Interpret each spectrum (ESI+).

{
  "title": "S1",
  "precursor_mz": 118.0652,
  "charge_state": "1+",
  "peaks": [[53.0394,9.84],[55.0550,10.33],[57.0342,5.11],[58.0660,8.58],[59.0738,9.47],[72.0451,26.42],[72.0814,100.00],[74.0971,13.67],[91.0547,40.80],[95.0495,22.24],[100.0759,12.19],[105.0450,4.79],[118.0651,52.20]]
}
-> Ion formula probably C8H8N+. Elutes at 7.6 min.

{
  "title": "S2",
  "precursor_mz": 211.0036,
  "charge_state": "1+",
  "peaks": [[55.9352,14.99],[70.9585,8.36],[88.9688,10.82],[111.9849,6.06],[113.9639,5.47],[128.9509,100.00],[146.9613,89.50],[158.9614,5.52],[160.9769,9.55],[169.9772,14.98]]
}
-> Reads as inorganic or metal-containing ion. (p = 0.80). Elutes at 6.6 min.

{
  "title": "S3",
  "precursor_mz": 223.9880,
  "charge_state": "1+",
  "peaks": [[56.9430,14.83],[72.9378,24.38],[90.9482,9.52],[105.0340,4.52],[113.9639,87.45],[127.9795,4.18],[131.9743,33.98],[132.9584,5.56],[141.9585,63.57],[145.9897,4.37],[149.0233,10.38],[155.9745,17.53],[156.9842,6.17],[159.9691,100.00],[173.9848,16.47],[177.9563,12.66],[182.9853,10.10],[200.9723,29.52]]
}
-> Reads as inorganic or metal-containing ion. (p = 0.80). Elutes at 7.1 min.

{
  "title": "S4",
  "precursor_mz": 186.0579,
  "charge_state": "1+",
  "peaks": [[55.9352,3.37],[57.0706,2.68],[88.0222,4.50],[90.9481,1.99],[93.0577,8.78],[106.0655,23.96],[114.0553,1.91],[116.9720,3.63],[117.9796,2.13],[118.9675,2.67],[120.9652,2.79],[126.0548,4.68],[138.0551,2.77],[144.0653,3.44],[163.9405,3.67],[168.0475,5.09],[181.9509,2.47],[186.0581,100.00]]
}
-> C8H12NO2S+; most likely C8H11NO2S as [M+H]+. No structure assigned. (p = 0.83). Elutes at 7.3 min.
Annotated peaks: 57.0706: C4H9+; 88.0222: C3H6NS+ (loss of C5H6O2); 93.0577: C6H7N+•; 106.0655: C7H8N+ (loss of CH4O2S); 114.0553: C5H8NO2+ (loss of C3H4S); 126.0548: C6H8NO2+ (loss of C2H4S); 138.0551: C7H8NO2+ (loss of CH4S); 168.0475: C8H10NOS+ (loss of H2O); 186.0581: C8H12NO2S+ (precursor)

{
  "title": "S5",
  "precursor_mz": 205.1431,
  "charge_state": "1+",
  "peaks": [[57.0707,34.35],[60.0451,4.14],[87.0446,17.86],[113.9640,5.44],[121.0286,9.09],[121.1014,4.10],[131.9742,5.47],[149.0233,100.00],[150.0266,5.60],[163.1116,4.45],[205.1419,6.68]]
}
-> Ion formula probably C10H21O4+. Some main peaks are unassigned, so the spectrum may be mixed. Elutes at 7.1 min.

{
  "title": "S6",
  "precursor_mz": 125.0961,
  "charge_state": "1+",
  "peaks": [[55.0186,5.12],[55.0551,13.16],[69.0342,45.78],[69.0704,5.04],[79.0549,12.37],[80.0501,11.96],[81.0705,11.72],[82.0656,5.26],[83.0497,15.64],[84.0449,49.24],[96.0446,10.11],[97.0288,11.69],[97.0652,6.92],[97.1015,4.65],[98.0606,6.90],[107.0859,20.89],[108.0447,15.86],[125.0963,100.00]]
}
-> Composition C8H13O+; not identified further. (p = 0.97). Elutes at 6.4 min.
Annotated peaks: 55.0186: C3H3O+ (loss of C5H10); 55.0551: C4H7+ (loss of C4H6O); 69.0342: C4H5O+ (loss of C4H8); 69.0704: C5H9+ (loss of C3H4O); 79.0549: C6H7+ (loss of C2H6O); 81.0705: C6H9+ (loss of C2H4O); 83.0497: C5H7O+ (loss of C3H6); 97.0652: C6H9O+ (loss of C2H4); 97.1015: C7H13+ (loss of CO); 107.0859: C8H11+ (loss of H2O); 125.0963: C8H13O+ (precursor)
Candidates, with the chance of each: 2,4-Octadienal, CCCC=CC=CC=O as [M+H]+: 0.10; gamma-Octanolactone, CCCCC1CCC(=O)O1 as [M+H-H2O]+: 0.09; 2-butylfuran, CCCCc1ccco1 as [M+H]+: 0.07; 3,6-dimethylcyclohex-3-en-1-one, CC1=CCC(C)C(=O)C1 as [M+H]+: 0.03; other: 0.71

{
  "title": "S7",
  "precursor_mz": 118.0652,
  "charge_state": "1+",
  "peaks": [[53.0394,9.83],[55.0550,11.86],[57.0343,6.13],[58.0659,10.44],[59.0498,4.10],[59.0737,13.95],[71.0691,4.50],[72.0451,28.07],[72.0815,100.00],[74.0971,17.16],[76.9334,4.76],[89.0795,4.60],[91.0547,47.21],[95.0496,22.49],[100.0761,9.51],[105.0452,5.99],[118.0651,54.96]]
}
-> Ion formula probably C8H8N+. Elutes at 7.0 min.

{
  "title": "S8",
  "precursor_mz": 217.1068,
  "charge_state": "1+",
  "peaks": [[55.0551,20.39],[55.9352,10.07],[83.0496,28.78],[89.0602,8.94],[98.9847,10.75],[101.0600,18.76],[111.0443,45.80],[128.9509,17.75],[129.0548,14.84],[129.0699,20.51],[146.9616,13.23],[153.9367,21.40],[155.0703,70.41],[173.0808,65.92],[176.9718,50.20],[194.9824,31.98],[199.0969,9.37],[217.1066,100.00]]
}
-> Ion formula probably C10H17O5+. (p = 0.72). Elutes at 7.6 min.
Annotated peaks: 55.0551: C4H7+; 83.0496: C5H7O+; 89.0602: C4H9O2+; 101.0600: C5H9O2+; 111.0443: C6H7O2+; 129.0548: C6H9O3+ (loss of C4H8O2); 155.0703: C8H11O3+ (loss of C2H6O2); 173.0808: C8H13O4+ (loss of C2H4O); 199.0969: C10H15O4+ (loss of H2O); 217.1066: C10H17O5+ (precursor)
Candidates, with the chance of each: Lactone G (AA-DEG), O=C1CCCCC(=O)OCCOCCO1 as [M+H]+: 0.44; bis(2-hydroxyethyl) hexanedioate, O=C(CCCCC(=O)OCCO)OCCO as [M+H-H2O]+: 0.07; other: 0.49

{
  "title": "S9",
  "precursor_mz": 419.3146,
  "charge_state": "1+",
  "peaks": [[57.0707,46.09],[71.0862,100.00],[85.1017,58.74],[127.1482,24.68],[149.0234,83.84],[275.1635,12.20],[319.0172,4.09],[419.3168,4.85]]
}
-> C26H43O4+; most likely C26H42O4 as [M+H]+. No structure assigned. (p = 0.97). Elutes at 7.6 min.
Annotated peaks: 57.0707: C4H9+; 71.0862: C5H11+; 85.1017: C6H13+; 127.1482: C9H19+; 149.0234: C8H5O3+; 275.1635: C17H23O3+; 419.3168: C26H43O4+ (precursor)
Candidates for C26H42O4 [M+H]+, with the chance of each: Diisononyl phthalate, CC(C)CCCCCCOC(=O)c1ccccc1C(=O)OCCCCCCC(C)C: 0.30; Bis(3,5,5-trimethylhexyl) phthalate, CC(CCOC(=O)c1ccccc1C(=O)OCCC(C)CC(C)(C)C)CC(C)(C)C: 0.05; bis(2,4-dimethylheptyl) benzene-1,2-dicarboxylate, CCCC(C)CC(C)COC(=O)c1ccccc1C(=O)OCC(C)CC(C)CCC: 0.03; other: 0.62

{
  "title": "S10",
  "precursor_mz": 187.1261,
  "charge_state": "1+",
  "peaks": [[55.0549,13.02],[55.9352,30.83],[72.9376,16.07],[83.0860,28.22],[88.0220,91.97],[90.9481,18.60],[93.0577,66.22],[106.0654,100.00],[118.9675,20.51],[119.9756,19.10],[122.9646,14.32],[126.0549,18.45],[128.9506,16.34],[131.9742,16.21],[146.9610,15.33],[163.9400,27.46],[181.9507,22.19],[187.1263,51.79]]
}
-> Ion formula probably C9H19N2S+. This spectrum alone may not be enough to confirm it. Elutes at 7.1 min.

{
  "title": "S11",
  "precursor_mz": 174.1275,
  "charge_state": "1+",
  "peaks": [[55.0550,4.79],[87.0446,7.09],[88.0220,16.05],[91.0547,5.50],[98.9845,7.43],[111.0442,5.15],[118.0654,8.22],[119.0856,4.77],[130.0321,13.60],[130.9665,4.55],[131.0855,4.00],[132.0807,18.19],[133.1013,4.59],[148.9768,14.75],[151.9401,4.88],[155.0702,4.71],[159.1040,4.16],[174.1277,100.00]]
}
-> C12H16N+; most likely C12H15N as [M+H]+. No structure assigned. Elutes at 7.6 min.

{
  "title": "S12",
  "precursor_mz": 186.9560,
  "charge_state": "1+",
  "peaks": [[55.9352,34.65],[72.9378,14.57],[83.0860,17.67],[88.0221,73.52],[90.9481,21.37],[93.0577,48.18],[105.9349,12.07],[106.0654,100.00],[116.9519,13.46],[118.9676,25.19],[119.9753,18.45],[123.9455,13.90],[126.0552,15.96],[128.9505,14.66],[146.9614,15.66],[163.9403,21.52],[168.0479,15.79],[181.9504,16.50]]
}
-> Probably not a sample metabolite as such: iron adduct ion, FeC4H5NO4+. (p = 0.87). Elutes at 6.6 min.

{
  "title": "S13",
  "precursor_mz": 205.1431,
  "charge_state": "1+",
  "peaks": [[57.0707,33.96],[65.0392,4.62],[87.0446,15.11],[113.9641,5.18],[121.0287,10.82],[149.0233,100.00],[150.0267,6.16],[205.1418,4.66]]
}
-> Ion formula probably C10H21O4+. Some main peaks are unassigned, so the spectrum may be mixed. Elutes at 6.5 min.

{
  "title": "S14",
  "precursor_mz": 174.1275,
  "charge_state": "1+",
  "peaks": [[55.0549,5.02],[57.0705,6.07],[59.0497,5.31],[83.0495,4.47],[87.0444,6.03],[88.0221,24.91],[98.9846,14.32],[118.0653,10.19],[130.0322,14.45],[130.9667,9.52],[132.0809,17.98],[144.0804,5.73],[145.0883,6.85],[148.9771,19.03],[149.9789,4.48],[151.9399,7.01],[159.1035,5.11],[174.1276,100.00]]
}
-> Ion formula probably C12H16N+. This spectrum alone may not be enough to confirm it. Elutes at 7.0 min.

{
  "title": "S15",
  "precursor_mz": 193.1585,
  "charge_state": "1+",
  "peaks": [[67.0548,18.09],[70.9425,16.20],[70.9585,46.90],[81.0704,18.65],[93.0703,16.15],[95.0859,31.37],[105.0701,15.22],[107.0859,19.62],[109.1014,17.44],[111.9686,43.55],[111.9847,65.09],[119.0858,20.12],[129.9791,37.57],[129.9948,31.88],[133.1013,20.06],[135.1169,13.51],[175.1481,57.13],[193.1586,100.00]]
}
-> Composition C13H21O+; not identified further. Another ion of the same compound would help confirm this. (p = 0.95). Elutes at 7.5 min.
Annotated peaks: 67.0548: C5H7+; 81.0704: C6H9+; 93.0703: C7H9+; 95.0859: C7H11+ (loss of C6H10O); 105.0701: C8H9+ (loss of C5H12O); 107.0859: C8H11+ (loss of C5H10O); 109.1014: C8H13+ (loss of C5H8O); 119.0858: C9H11+ (loss of C4H10O); 133.1013: C10H13+ (loss of C3H8O); 135.1169: C10H15+ (loss of C3H6O); 175.1481: C13H19+ (loss of H2O); 193.1586: C13H21O+ (precursor)

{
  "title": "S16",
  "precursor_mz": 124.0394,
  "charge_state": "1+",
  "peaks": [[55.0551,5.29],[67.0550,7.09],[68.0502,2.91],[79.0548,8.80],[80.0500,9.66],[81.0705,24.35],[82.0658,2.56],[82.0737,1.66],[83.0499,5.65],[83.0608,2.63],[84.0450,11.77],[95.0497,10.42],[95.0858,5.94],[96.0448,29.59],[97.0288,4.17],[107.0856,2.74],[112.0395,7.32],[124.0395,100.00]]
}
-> Ion formula probably C6H6NO2+. This spectrum alone may not be enough to confirm it. Elutes at 7.4 min.

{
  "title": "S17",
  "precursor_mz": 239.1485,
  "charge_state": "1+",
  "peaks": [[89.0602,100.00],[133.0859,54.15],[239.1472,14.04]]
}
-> Likely pentaethylene glycol, OCCOCCOCCOCCOCCO or a close isomer (C10H22O6, [M+H]+). (p = 0.82). Elutes at 7.1 min.
Annotated peaks: 89.0602: C4H9O2+; 133.0859: C6H13O3+; 239.1472: C10H23O6+ (precursor)
Candidates for C10H22O6 [M+H]+, with the chance of each: pentaethylene glycol, OCCOCCOCCOCCOCCO: 0.44; other: 0.56

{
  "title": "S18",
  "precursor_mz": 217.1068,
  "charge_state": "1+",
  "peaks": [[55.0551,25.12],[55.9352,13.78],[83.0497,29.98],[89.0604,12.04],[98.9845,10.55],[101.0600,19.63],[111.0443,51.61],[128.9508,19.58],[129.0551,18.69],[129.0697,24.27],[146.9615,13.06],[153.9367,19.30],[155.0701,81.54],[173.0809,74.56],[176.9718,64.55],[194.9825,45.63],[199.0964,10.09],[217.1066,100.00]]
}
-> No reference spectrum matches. No formula scored well. Mass differences fit H2O to 199.0964, C6H10O5 to 55.0551. By mass alone: 173.0809 C8H13O4+, 155.0701 C8H11O3+, 129.0551 C6H9O3+, 111.0443 C6H7O2+, 101.0600 C5H9O2+. Elutes at 6.8 min.

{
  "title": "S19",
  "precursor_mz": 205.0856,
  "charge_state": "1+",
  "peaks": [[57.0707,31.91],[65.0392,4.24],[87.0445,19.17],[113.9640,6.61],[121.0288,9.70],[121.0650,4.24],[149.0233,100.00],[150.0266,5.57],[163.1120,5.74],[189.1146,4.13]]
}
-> Likely Monobutyl phthalate, CCCCOC(=O)c1ccccc1C(=O)O or a close isomer (C12H14O4, [M+H-H2O]+). (p = 0.79). Elutes at 6.9 min.
Annotated peaks: 57.0707: C4H9+; 65.0392: C5H5+; 87.0445: C4H7O2+; 121.0288: C7H5O2+ (loss of C5H8O); 121.0650: C8H9O+ (loss of C4H4O2); 149.0233: C8H5O3+ (loss of C4H8)
Candidates for C12H14O4 [M+H-H2O]+, with the chance of each: Monobutyl phthalate, CCCCOC(=O)c1ccccc1C(=O)O: 0.32; other: 0.68

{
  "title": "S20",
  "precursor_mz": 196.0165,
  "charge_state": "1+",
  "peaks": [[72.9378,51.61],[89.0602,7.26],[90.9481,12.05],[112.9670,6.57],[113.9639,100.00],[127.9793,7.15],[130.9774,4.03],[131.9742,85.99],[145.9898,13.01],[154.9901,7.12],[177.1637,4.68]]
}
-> Reads as inorganic or metal-containing ion. (p = 0.80). Elutes at 6.3 min.

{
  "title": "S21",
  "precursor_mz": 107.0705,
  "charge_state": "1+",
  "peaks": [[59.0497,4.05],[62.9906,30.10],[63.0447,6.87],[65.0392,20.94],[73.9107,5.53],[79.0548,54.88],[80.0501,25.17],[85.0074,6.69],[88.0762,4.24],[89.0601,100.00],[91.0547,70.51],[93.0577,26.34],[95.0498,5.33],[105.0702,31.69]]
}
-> [M+H]+ of C4H10O3, probably Diethylene glycol, OCCOCCO. Elutes at 7.2 min.

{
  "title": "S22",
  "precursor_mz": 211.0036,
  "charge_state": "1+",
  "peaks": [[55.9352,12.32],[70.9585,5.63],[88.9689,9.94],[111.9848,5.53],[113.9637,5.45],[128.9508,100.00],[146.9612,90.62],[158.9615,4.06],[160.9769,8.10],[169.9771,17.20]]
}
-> Reads as inorganic or metal-containing ion. (p = 0.80). Elutes at 7.3 min.

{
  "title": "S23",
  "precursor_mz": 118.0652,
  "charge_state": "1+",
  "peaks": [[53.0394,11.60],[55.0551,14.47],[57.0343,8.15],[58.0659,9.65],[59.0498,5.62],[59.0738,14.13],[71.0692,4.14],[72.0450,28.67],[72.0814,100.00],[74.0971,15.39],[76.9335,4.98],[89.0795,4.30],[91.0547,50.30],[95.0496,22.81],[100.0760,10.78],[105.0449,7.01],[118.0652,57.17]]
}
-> Ion formula probably C8H8N+. Elutes at 6.5 min.

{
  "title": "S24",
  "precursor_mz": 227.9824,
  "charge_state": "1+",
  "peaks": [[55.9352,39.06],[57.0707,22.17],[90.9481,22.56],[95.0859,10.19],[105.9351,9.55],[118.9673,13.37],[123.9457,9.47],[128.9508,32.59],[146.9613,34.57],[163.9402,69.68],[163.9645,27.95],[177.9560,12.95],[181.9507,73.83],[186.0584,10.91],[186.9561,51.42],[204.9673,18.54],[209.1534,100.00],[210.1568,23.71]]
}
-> Reads as inorganic or metal-containing ion. (p = 0.65). Elutes at 7.0 min.

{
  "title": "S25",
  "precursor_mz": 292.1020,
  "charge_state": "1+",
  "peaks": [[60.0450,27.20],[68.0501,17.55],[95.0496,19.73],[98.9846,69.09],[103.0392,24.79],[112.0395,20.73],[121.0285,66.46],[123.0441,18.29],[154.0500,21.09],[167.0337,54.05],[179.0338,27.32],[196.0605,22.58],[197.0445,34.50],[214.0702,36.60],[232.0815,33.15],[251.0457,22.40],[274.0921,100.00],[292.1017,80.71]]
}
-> [M+H-H2O]+ of C11H19NO9; best candidate, uncertain: N-acetylneuraminate, CC(=O)NC1C(O)CC(O)(C(=O)O)OC1C(O)C(O)CO. (p = 0.50). Elutes at 6.4 min.
Annotated peaks: 60.0450: C2H6NO+; 68.0501: C4H6N+; 95.0496: C6H7O+; 103.0392: C4H7O3+; 112.0395: C5H6NO2+; 121.0285: C7H5O2+; 123.0441: C7H7O2+; 154.0500: C7H8NO3+; 167.0337: C8H7O4+; 179.0338: C9H7O4+; 196.0605: C9H10NO4+ (loss of C2H8O4); 197.0445: C9H9O5+ (loss of C2H9NO3); 214.0702: C9H12NO5+ (loss of C2H6O3); 232.0815: C9H14NO6+ (loss of C2H4O2); 274.0921: C11H16NO7+ (loss of H2O); 292.1017: C11H18NO8+ (precursor)
Candidates, with the chance of each: N-acetylneuraminate, CC(=O)NC1C(O)CC(O)(C(=O)O)OC1C(O)C(O)CO as [M+H-H2O]+: 0.50; 5-N-Acetyl-2-deoxy-2,3-didehydro-neuraminic acid, CC(=O)NC1C(O)C=C(C(=O)O)OC1C(O)C(O)CO as [M+H]+: 0.15; CC(=O)NC1C(O)CC2(O)OC1C(C(O)CO)OC2=O as [M+H]+: 0.05; CC(=O)NC1C2CC(O)(OC1C(O)C(O)CO)C(=O)O2 as [M+H]+: 0.05; CC(=O)NC(C(O)C(O)CO)C1OC(O)(C(=O)O)CC1O as [M+H-H2O]+: 0.05; other: 0.20

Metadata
Study design: Arabidopsis Col-0 plants were locally inoculated with avirulent or virulent Pseudomonas syringae, or MgCl2 as control, to induce systemic acquired resistance. Metabolomics of local infected leaves and uninfected distal leaves was compared.
Run details: run type: blank
Project: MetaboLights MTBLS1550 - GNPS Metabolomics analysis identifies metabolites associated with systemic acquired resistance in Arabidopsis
Keywords: GNPS Metabolomics MetaboLights
